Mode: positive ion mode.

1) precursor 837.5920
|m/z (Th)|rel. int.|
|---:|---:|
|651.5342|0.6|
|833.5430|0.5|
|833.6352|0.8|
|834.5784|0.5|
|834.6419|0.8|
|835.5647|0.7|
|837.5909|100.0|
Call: Ion formula probably C42H86NaO14+. Another ion of the same compound would help confirm this. Eluted at 7.6 min.

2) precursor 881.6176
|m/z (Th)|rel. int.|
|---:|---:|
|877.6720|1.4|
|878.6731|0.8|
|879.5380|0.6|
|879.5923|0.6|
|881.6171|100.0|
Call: Ion formula probably C44H90NaO15+. Another ion of the same compound would help confirm this. Eluted at 7.6 min.

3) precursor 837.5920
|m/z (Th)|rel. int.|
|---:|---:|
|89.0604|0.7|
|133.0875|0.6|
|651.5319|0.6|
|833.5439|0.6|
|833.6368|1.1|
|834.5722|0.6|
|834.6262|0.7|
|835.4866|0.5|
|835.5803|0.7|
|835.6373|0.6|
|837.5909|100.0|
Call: Ion formula probably C42H86NaO14+. Another ion of the same compound would help confirm this. Eluted at 7.6 min.

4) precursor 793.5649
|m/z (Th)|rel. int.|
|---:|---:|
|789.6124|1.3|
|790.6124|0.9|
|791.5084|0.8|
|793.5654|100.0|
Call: Ion formula probably C40H82NaO13+. Another ion of the same compound would help confirm this. Eluted at 7.6 min.

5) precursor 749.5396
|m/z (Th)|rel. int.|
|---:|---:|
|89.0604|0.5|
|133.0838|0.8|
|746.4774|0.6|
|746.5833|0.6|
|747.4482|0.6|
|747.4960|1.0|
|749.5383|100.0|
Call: Ion formula probably C38H78NaO12+. Another ion of the same compound would help confirm this. Eluted at 7.6 min.

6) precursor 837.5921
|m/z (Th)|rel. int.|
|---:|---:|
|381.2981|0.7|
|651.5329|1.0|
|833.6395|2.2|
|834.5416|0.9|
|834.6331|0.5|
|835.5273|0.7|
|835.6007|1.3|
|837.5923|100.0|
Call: Ion formula probably C42H86NaO14+. Another ion of the same compound would help confirm this. Eluted at 7.6 min.

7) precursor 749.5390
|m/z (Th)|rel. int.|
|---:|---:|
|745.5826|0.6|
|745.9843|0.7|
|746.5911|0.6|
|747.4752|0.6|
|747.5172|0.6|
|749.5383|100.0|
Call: Ion formula probably C38H78NaO12+. Another ion of the same compound would help confirm this. Eluted at 7.6 min.

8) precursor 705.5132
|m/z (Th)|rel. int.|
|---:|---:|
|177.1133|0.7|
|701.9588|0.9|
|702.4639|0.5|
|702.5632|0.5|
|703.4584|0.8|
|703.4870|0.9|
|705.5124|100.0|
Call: Ion formula probably C36H74NaO11+. Another ion of the same compound would help confirm this. Eluted at 7.6 min.

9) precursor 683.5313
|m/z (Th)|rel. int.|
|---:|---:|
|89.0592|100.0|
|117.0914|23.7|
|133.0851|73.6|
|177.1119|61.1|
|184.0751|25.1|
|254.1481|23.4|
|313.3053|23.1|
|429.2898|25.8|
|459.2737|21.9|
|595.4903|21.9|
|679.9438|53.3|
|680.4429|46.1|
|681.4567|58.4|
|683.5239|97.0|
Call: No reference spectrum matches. Formula: undetermined. Low-mass fragments fit 117.0914 C6H13O2+, 89.0592 C4H9O2+. Eluted at 7.7 min.

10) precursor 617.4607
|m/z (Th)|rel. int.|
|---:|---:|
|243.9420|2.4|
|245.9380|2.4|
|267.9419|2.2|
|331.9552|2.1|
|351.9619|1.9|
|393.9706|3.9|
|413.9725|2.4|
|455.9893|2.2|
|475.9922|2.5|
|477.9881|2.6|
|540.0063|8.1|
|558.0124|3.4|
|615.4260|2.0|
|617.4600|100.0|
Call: Ion formula probably C32H66NaO9+. Another ion of the same compound would help confirm this. Eluted at 7.7 min.

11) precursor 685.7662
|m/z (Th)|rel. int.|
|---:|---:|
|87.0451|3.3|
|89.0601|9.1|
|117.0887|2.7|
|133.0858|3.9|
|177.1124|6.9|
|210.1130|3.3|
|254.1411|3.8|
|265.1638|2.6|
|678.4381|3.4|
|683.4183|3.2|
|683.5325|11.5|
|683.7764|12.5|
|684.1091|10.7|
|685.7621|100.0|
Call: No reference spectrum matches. Formula: undetermined. Low-mass fragments fit 133.0858 C6H13O3+, 89.0601 C4H9O2+. Eluted at 7.7 min.

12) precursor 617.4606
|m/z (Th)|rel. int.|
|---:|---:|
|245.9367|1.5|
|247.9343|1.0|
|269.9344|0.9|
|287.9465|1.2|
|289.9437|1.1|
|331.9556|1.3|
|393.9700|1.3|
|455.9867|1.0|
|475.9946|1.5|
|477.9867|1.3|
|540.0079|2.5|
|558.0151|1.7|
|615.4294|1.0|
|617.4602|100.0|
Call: Ion formula probably C32H66NaO9+. Another ion of the same compound would help confirm this. Eluted at 7.7 min.

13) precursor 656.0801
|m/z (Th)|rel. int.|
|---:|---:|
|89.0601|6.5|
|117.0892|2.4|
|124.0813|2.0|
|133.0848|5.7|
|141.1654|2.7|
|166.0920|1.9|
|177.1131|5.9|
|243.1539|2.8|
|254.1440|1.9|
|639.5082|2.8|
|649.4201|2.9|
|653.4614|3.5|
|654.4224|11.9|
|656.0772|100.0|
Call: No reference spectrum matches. Formula: undetermined. Low-mass fragments fit 89.0601 C4H9O2+. Eluted at 7.7 min.

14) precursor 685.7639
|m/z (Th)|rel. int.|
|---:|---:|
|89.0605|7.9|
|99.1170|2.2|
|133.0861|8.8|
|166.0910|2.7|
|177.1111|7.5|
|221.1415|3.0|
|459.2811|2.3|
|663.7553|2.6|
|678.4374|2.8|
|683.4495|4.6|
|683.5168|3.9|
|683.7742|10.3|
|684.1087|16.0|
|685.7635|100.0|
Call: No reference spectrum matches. Formula: undetermined. Low-mass fragments fit 133.0861 C6H13O3+, 99.1170 C7H15+. Eluted at 7.7 min.

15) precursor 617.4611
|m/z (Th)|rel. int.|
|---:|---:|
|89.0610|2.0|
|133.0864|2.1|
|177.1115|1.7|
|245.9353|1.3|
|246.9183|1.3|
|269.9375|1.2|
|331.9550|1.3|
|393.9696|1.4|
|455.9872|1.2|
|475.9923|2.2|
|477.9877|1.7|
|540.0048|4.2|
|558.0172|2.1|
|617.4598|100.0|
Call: The ion is C32H66NaO9+. Another ion of the same compound would help confirm this. Eluted at 7.7 min.
